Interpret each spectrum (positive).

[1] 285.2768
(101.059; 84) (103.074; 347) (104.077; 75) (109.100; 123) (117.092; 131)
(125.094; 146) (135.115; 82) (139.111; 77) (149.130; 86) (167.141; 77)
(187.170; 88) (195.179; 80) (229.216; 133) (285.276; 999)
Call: Tentative composition C18H37O2+. RT 0.8 min.
Peaks: 285.276 C18H37O2+ precursor | 229.216 C14H29O2+ loss of C4H8 | 187.170 C11H23O2+ loss of C7H14 | 149.130 C11H17+ | 139.111 C9H15O+ | 135.115 C10H15+ | 125.094 C8H13O+ | 117.092 C6H13O2+ | 109.100 C8H13+ | 103.074 C5H11O2+ | 101.059 C5H9O2+

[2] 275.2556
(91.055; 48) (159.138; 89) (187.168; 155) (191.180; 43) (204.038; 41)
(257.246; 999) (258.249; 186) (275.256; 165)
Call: Likely formula C16H34O3 ([M+H]+, ion C16H35O3+). RT 1.0 min.
Peaks: 275.256 C16H35O3+ precursor | 257.246 C16H33O2+ loss of H2O | 191.180 C14H23+ loss of C2H12O3 | 187.168 C11H23O2+ loss of C5H12O | 159.138 C9H19O2+

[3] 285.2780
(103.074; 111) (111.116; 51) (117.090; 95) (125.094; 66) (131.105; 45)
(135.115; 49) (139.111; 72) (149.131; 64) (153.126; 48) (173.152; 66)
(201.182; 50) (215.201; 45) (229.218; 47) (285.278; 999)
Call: Likely formula C18H36O2 ([M+H]+, ion C18H37O2+). RT 1.0 min.
Peaks: 285.278 C18H37O2+ precursor | 215.201 C13H27O2+ loss of C5H10 | 201.182 C12H25O2+ loss of C6H12 | 173.152 C10H21O2+ | 153.126 C10H17O+ | 149.131 C11H17+ | 139.111 C9H15O+ | 135.115 C10H15+ | 131.105 C7H15O2+ | 125.094 C8H13O+ | 117.090 C6H13O2+ | 111.116 C8H15+ | 103.074 C5H11O2+
Candidates for C18H36O2 [M+H]+, with the chance of each: 0.08 stearic acid, CCCCCCCCCCCCCCCCCC(=O)O | 0.04 Methyl heptadecanoate, CCCCCCCCCCCCCCCCC(=O)OC | 0.88 not listed

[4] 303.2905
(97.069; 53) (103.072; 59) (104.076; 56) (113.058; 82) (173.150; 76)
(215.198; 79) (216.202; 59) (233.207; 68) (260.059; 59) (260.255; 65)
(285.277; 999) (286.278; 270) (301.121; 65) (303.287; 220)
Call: Tentative composition C18H39O3+. Another ion of the same compound would help confirm this. RT 1.1 min.
Peaks: 303.287 C18H39O3+ precursor | 285.277 C18H37O2+ loss of H2O | 233.207 C13H29O3+ loss of C5H10 | 215.198 C13H27O2+ loss of C5H12O

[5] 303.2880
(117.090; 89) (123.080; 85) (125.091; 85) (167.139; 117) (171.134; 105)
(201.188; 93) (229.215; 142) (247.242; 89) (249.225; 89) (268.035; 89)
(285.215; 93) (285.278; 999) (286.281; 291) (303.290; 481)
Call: Tentative composition C18H39O3+. Another ion of the same compound would help confirm this. RT 1.1 min.
Peaks: 303.290 C18H39O3+ precursor | 285.278 C18H37O2+ loss of H2O | 229.215 C14H29O2+ loss of C4H10O | 117.090 C6H13O2+

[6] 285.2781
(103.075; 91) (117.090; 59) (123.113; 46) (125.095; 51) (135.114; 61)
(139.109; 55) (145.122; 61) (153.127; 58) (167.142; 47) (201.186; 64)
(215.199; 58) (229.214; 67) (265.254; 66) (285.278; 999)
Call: [M+H]+ of C18H36O2; a weak lead is Methyl heptadecanoate, CCCCCCCCCCCCCCCCC(=O)OC or something close to it. RT 1.2 min.
Peaks: 285.278 C18H37O2+ precursor | 229.214 C14H29O2+ loss of C4H8 | 215.199 C13H27O2+ loss of C5H10 | 201.186 C12H25O2+ loss of C6H12 | 153.127 C10H17O+ | 145.122 C8H17O2+ | 135.114 C10H15+ | 125.095 C8H13O+ | 117.090 C6H13O2+ | 103.075 C5H11O2+

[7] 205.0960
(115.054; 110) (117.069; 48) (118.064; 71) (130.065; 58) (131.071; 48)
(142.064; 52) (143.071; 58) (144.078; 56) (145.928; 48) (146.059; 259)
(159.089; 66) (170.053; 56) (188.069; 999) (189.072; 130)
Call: [M+H]+ of C11H12N2O2; a weak lead is Tryptophan, NC(Cc1c[nH]c2ccccc12)C(=O)O or something close to it. RT 1.3 min.
Peaks: 188.069 C11H10NO2+ loss of NH3 | 159.089 C10H11N2+ loss of CH2O2 | 146.059 C9H8NO+ loss of C2H5NO | 144.078 C10H10N+ loss of CH3NO2 | 142.064 C10H8N+ loss of CH5NO2 | 130.065 C9H8N+ loss of C2H5NO2 | 118.064 C8H8N+ loss of C3H5NO2 | 117.069 C9H9+ loss of C2H4N2O2 | 115.054 C9H7+ loss of C2H6N2O2
Candidates for C11H12N2O2 [M+H]+, with the chance of each: 0.42 Tryptophan, NC(Cc1c[nH]c2ccccc12)C(=O)O | 0.10 2-(1H-indol-3-ylmethylamino)acetic acid, O=C(O)CNCc1c[nH]c2ccccc12 | 0.48 not listed

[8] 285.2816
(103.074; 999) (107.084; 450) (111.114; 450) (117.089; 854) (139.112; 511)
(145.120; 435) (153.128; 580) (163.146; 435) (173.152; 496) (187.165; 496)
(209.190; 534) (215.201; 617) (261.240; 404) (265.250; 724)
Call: Tentative composition C18H37O2+. RT 1.4 min.
Peaks: 215.201 C13H27O2+ loss of C5H10 | 173.152 C10H21O2+ | 153.128 C10H17O+ | 139.112 C9H15O+ | 117.089 C6H13O2+ | 111.114 C8H15+ | 107.084 C8H11+ | 103.074 C5H11O2+

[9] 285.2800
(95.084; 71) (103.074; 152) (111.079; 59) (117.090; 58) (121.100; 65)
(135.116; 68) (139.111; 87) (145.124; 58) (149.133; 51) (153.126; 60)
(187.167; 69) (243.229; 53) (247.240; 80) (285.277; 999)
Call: Tentative composition C18H37O2+. RT 1.5 min.
Peaks: 285.277 C18H37O2+ precursor | 243.229 C15H31O2+ loss of C3H6 | 187.167 C11H23O2+ loss of C7H14 | 153.126 C10H17O+ | 149.133 C11H17+ | 139.111 C9H15O+ | 135.116 C10H15+ | 121.100 C9H13+ | 117.090 C6H13O2+ | 111.079 C7H11O+ | 103.074 C5H11O2+ | 95.084 C7H11+

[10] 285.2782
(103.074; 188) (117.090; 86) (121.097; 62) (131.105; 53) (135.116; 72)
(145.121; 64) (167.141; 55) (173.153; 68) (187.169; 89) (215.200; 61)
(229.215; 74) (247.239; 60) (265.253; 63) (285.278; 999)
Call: Likely formula C18H36O2 ([M+H]+, ion C18H37O2+). Likely class: Fatty Acyls. RT 1.8 min.
Peaks: 285.278 C18H37O2+ precursor | 229.215 C14H29O2+ loss of C4H8 | 215.200 C13H27O2+ loss of C5H10 | 187.169 C11H23O2+ loss of C7H14 | 173.153 C10H21O2+ | 145.121 C8H17O2+ | 135.116 C10H15+ | 131.105 C7H15O2+ | 117.090 C6H13O2+ | 103.074 C5H11O2+
Candidates for C18H36O2 [M+H]+, with the chance of each: 0.06 Methyl heptadecanoate, CCCCCCCCCCCCCCCCC(=O)OC | 0.06 stearic acid, CCCCCCCCCCCCCCCCCC(=O)O | 0.88 not listed

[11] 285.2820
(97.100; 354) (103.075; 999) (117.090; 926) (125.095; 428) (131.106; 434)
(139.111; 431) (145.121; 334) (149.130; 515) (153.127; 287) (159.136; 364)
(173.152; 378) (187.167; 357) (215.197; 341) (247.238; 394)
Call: Tentative composition C18H37O2+. RT 1.8 min.
Peaks: 215.197 C13H27O2+ loss of C5H10 | 187.167 C11H23O2+ loss of C7H14 | 173.152 C10H21O2+ | 159.136 C9H19O2+ | 153.127 C10H17O+ | 149.130 C11H17+ | 145.121 C8H17O2+ | 139.111 C9H15O+ | 131.106 C7H15O2+ | 125.095 C8H13O+ | 117.090 C6H13O2+ | 103.075 C5H11O2+ | 97.100 C7H13+

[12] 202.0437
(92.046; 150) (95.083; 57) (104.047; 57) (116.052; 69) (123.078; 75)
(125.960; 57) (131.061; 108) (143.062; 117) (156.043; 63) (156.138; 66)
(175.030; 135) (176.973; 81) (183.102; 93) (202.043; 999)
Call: Composition C10H8N3S+; not identified further. RT 2.1 min.

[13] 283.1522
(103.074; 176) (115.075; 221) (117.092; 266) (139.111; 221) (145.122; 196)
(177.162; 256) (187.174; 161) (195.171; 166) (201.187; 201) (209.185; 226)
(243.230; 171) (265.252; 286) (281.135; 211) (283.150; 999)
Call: Tentative composition C15H23O5+. This scan alone may not settle the call. RT 2.4 min.

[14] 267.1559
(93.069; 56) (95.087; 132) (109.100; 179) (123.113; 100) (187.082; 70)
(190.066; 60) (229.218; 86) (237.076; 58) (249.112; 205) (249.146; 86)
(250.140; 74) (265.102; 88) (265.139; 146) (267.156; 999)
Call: Tentative composition C15H23O4+. This scan alone may not settle the call. RT 2.6 min.

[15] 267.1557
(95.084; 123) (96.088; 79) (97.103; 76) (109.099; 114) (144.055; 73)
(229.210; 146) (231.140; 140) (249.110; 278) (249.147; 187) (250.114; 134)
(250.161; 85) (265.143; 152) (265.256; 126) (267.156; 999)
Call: Composition C13H24NaO4+; not identified further. This scan alone may not settle the call. RT 2.6 min.

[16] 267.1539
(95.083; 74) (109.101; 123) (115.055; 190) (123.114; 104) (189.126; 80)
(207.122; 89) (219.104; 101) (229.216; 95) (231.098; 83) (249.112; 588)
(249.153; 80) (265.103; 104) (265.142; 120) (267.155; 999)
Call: Tentative composition C13H24NaO4+. This scan alone may not settle the call. RT 2.7 min.

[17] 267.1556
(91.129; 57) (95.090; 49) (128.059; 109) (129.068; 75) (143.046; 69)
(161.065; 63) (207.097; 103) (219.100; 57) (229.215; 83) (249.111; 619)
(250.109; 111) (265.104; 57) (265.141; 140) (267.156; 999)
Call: Composition C13H24NaO4+; not identified further. This scan alone may not settle the call. RT 2.7 min.

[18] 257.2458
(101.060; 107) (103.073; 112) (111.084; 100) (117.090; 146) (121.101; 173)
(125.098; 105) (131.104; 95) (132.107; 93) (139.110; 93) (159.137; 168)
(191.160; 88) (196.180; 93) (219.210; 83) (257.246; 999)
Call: Likely formula C16H32O2 ([M+H]+, ion C16H33O2+). RT 3.0 min.

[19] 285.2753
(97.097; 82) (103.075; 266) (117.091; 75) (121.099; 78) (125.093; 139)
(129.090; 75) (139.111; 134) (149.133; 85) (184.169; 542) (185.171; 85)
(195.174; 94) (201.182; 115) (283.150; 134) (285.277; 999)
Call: Tentative composition C18H37O2+. This scan alone may not settle the call. RT 3.0 min.
Peaks: 285.277 C18H37O2+ precursor | 201.182 C12H25O2+ loss of C6H12 | 149.133 C11H17+ | 139.111 C9H15O+ | 129.090 C7H13O2+ | 121.099 C9H13+ | 117.091 C6H13O2+ | 103.075 C5H11O2+

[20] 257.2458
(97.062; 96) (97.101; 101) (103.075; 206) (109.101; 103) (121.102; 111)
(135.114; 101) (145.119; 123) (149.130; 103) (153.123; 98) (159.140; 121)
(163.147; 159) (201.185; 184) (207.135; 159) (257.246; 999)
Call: Tentative composition C16H33O2+. RT 3.1 min.

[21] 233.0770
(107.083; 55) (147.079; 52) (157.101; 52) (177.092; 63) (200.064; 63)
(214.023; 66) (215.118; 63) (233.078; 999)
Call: Tentative composition C11H14NaO4+. Another ion of the same compound would help confirm this. RT 3.1 min.

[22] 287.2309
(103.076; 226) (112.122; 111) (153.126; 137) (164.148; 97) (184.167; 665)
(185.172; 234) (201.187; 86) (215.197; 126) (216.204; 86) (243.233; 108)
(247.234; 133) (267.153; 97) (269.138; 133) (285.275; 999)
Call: Tentative composition C15H31N2O3+. This scan alone may not settle the call. RT 3.1 min.

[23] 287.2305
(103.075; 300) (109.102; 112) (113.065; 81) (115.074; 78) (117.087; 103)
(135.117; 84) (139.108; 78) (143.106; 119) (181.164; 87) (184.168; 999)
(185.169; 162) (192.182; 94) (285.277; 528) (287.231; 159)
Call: Tentative composition C15H31N2O3+. Likely class: Carboxylic acids and derivatives. This scan alone may not settle the call. RT 3.2 min.
Peaks: 287.231 C15H31N2O3+ precursor | 184.168 C11H22NO+ | 143.106 C8H15O2+ | 135.117 C10H15+ | 115.074 C6H11O2+ | 109.102 C8H13+ | 103.075 C5H11O2+
Candidates for C15H30N2O3 [M+H]+, with the chance of each: 0.33 carboxymethyl-dimethyl-[3-(octanoylamino)propyl]azanium, CCCCCCCC(=O)NCCC[N+](C)(C)CC(=O)[O-] | 0.67 not listed

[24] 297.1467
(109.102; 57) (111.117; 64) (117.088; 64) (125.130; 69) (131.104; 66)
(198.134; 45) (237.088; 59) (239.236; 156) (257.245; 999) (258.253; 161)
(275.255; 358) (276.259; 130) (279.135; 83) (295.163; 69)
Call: Tentative composition C19H21O3+. This scan alone may not settle the call. Much of the strong signal is not assigned to this ion. RT 3.2 min.

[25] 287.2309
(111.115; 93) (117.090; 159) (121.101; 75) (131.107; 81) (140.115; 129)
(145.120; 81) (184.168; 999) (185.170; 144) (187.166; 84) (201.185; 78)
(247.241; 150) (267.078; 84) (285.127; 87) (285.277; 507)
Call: Tentative composition C15H31N2O3+. This scan alone may not settle the call. RT 3.2 min.
Peaks: 201.185 C12H25O2+ loss of C3H6N2O | 184.168 C11H22NO+ | 145.120 C8H17O2+ | 131.107 C7H15O2+ | 121.101 C9H13+ | 117.090 C6H13O2+ | 111.115 C8H15+
Candidates for C15H30N2O3 [M+H]+, with the chance of each: 0.33 carboxymethyl-dimethyl-[3-(octanoylamino)propyl]azanium, CCCCCCCC(=O)NCCC[N+](C)(C)CC(=O)[O-] | 0.67 not listed

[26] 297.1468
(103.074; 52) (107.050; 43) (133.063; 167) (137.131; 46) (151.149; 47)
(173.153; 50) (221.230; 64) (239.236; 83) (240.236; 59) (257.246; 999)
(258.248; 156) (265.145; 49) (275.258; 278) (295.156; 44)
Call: Tentative composition C19H21O3+. This scan alone may not settle the call. Much of the strong signal is not assigned to this ion. RT 3.2 min.

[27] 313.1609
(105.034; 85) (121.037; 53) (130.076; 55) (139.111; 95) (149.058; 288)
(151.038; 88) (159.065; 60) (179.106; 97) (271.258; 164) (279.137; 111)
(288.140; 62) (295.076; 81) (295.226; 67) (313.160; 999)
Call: Composition C14H26NaO6+; not identified further. Another ion of the same compound would help confirm this. RT 3.3 min.

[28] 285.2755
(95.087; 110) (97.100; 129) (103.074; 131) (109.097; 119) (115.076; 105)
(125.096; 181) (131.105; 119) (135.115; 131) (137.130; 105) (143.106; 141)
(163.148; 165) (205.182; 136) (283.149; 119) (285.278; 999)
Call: Tentative composition C18H37O2+. This scan alone may not settle the call. RT 3.4 min.

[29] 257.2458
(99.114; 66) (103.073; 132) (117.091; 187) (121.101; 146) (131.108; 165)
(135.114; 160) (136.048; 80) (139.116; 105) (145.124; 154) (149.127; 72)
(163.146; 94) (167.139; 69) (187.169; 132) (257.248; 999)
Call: Tentative composition C16H33O2+. RT 3.4 min.

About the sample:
Organism: Homo sapiens
MS platform: maXis
Material: skin swab
Title: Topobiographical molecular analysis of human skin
